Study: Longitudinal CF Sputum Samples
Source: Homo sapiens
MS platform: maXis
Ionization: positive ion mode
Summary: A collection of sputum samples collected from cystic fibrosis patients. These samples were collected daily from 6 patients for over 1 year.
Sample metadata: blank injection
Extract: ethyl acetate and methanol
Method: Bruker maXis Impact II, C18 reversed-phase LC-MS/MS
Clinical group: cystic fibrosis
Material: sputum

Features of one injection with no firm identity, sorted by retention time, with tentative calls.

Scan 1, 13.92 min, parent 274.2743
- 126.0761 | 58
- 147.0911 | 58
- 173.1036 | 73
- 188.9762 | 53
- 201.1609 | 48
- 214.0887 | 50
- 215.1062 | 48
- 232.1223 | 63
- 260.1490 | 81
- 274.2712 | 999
Best ion formula, uncertain: C16H36NO2+. This scan alone may not settle the call.

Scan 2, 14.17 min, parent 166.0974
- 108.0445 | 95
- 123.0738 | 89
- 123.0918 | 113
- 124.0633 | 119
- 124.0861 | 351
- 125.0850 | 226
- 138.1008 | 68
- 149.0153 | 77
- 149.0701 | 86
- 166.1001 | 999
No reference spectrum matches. No confident formula. Neutral losses: NH3 to 149.0701, C2H2O to 124.0861, HNCO to 123.0918.

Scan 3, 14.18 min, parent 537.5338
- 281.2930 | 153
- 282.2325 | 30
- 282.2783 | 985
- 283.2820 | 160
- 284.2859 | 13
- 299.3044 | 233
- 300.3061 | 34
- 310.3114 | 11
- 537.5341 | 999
Assigned ions: 299.3044 C18H39N2O+, 282.2783 C18H36NO+, 281.2930 C18H37N2+. Tentatively N-[2-(hexadecanoylamino)ethyl]hexadecanamide, CCCCCCCCCCCCCCCC(=O)NCCNC(=O)CCCCCCCCCCCCCCC or a related isomer (C34H68N2O2, [M+H]+).
Ranked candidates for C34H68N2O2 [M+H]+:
- N-[2-(hexadecanoylamino)ethyl]hexadecanamide, CCCCCCCCCCCCCCCC(=O)NCCNC(=O)CCCCCCCCCCCCCCC 0.40
- not listed 0.60
